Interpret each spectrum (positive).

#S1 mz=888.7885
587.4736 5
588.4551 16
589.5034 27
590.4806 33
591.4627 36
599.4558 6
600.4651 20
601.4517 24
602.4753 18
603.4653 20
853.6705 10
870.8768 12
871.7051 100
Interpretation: Tentative composition C56H104NO6+. What was isolated is the M+2 isotope of that ion. It comes off at 27.4 min.

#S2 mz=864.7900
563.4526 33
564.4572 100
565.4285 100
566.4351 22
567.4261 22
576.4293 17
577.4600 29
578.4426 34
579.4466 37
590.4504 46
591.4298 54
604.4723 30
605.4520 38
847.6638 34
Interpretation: Tentative composition C54H104NO6+. What was isolated is the M+2 isotope of that ion. It comes off at 27.8 min.

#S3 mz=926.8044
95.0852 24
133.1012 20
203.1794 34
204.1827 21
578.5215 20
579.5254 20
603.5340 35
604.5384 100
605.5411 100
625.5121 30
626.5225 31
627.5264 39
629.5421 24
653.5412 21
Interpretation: Ion formula C59H106NO6+; adduct and structure open. What was isolated is the M+2 isotope of that ion. It comes off at 27.6 min.

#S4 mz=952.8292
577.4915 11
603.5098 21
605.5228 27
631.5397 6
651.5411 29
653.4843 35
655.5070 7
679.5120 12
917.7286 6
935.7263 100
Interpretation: Ion formula C61H110NO6+; adduct and structure open. Much of the strong signal is not assigned to this ion. It comes off at 27.9 min.

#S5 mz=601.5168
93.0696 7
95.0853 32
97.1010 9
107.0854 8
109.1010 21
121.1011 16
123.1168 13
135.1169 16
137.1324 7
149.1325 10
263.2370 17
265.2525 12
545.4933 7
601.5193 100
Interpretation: Tentative composition C39H69O4+. It comes off at 27.7 min.
Peak formulas, by exact mass: m/z 93.0696 C7H9+ | m/z 95.0853 C7H11+ | m/z 97.1010 C7H13+ | m/z 107.0854 C8H11+ | m/z 109.1010 C8H13+ | m/z 121.1011 C9H13+ | m/z 123.1168 C9H15+ | m/z 135.1169 C10H15+ | m/z 137.1324 C10H17+ | m/z 149.1325 C11H17+ | m/z 263.2370 C18H31O+ | m/z 265.2525 C18H33O+ | m/z 545.4933 C36H65O3+ (C3H4O lost) | m/z 601.5193 precursor

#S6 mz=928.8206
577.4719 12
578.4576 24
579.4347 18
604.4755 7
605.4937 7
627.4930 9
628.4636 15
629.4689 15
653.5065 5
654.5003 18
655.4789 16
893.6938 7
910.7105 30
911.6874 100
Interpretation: Ion formula C59H108NO6+; adduct and structure open. What was isolated is the M+2 isotope of that ion. It comes off at 27.8 min.

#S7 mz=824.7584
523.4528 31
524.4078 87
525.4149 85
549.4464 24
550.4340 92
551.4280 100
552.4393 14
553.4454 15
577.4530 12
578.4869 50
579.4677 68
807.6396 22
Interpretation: Tentative composition C51H100NO6+. What was isolated is the M+2 isotope of that ion. It comes off at 27.6 min.

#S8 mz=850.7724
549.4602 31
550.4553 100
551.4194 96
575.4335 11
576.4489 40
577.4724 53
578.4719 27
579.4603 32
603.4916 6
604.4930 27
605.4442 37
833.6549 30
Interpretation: Tentative composition C53H102NO6+. What was isolated is the M+2 isotope of that ion. It comes off at 27.6 min.

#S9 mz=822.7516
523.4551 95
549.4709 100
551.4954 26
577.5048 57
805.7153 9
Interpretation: Tentative composition C51H100NO6+. This scan alone may not settle the call. It comes off at 27.7 min.

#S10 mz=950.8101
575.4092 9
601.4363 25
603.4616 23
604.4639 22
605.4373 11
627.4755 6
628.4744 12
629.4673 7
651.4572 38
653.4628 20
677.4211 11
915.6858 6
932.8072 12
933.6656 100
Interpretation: Tentative composition C61H108NO6+. This scan alone may not settle the call. Much of the strong signal is not assigned to this ion. It comes off at 27.4 min.

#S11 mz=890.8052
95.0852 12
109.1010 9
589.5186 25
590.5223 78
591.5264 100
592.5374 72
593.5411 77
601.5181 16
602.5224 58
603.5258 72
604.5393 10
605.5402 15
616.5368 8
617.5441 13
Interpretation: Tentative composition C56H106NO6+. What was isolated is the M+2 isotope of that ion. It comes off at 27.9 min.

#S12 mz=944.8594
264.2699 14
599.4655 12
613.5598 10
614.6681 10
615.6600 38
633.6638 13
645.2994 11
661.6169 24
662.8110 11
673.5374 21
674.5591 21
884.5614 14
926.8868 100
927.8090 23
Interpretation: Tentative composition C60H114NO6+. It comes off at 27.7 min.

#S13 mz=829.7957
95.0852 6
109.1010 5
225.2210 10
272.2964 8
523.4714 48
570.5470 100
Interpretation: Low-mass fragments fit 109.1010 C8H13+, 95.0852 C7H11+. Formula: undetermined. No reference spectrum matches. It comes off at 27.7 min.

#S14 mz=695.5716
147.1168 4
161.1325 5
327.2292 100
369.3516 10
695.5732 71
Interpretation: Probably CE 20:4, C47H76O2, as [M+Na]+. It comes off at 28.0 min.
Peak formulas, by exact mass: m/z 147.1168 C11H15+ | m/z 161.1325 C12H17+ | m/z 327.2292 C20H32NaO2+ | m/z 369.3516 C27H45+ | m/z 695.5732 precursor

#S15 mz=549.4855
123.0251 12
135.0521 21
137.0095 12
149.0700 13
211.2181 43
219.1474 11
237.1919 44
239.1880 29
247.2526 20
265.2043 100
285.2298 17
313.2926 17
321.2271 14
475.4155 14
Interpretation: Ion formula C35H65O4+; adduct and structure open. This scan alone may not settle the call. Much of the strong signal is not assigned to this ion. It comes off at 27.6 min.

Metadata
Organism: Homo sapiens
Mass spectrometer: LTQ Velos ETD
Study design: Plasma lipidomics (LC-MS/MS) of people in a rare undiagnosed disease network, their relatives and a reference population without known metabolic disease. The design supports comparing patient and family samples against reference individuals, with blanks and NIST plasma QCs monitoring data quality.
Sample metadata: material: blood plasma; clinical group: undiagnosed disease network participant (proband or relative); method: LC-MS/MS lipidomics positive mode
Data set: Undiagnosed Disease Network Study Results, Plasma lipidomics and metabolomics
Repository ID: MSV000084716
